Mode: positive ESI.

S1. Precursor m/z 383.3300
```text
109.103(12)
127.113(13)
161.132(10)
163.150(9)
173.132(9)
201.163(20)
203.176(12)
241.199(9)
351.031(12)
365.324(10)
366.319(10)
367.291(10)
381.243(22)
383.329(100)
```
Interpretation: Best ion formula, uncertain: C27H43O+. Eluted at 5.3 min.

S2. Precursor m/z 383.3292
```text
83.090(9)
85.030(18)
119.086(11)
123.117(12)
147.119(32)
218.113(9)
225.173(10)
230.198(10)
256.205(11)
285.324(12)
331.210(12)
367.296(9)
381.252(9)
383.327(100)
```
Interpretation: Best ion formula, uncertain: C27H43O+. This scan alone may not settle the call. Eluted at 5.3 min.

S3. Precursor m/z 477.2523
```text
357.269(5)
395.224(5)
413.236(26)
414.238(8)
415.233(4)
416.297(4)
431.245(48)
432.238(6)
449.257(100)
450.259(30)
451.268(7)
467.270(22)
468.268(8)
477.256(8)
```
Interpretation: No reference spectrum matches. No confident formula. Losses from the precursor: CO to 449.257, CH2O2 to 431.245, CH2O2 + H2O to 413.236. Eluted at 5.2 min.

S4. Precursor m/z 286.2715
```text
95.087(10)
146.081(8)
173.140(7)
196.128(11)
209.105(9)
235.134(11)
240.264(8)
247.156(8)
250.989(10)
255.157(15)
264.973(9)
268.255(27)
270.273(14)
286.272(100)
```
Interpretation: Best ion formula, uncertain: C17H36NO2+. This scan alone may not settle the call. Eluted at 5.3 min.

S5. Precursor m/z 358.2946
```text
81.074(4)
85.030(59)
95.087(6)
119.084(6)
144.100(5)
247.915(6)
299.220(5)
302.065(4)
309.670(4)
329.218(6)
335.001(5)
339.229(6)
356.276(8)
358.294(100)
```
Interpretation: Best ion formula, uncertain: C20H40NO4+. Class: Fatty Acyls. (p = 0.80). Eluted at 5.1 min.
Peaks:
85.030 C4H5O2+
95.087 C7H11+
119.084 C9H11+
144.100 C7H14NO2+
299.220 C17H31O4+
358.294 precursor

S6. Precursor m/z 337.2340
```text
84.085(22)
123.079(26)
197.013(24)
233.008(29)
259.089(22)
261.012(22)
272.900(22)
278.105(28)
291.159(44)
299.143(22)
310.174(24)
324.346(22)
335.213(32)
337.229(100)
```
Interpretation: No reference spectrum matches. No confident formula. Eluted at 5.1 min.

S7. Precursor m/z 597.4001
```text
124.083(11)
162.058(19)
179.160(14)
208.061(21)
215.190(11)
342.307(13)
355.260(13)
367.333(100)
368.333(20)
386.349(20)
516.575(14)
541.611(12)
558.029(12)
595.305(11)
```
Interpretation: Best ion formula, uncertain: C33H57O9+. This scan alone may not settle the call. Much of the strong signal is not assigned to this ion. Eluted at 5.1 min.

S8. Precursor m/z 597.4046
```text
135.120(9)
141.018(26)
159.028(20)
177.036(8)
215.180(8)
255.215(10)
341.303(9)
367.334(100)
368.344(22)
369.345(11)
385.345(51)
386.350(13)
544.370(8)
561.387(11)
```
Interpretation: C33H57O9+; most likely C33H56O9 as [M+H]+. No structure assigned. This scan alone may not settle the call. (p = 0.72). Eluted at 5.3 min.
Peaks:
141.018 C6H5O4+
159.028 C6H7O5+
215.180 C16H23+
341.303 C21H41O3+
367.334 C27H43+
385.345 C27H45O+

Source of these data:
Organism: Homo sapiens
Mass spectrometer: impact
Clinical group: healthy
Time: day 6
Method: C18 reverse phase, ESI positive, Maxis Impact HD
Extract: ethanol-water (9:1)
Material: feces
Project: Malawi Legume Study
Tags: Stool, metabolomics
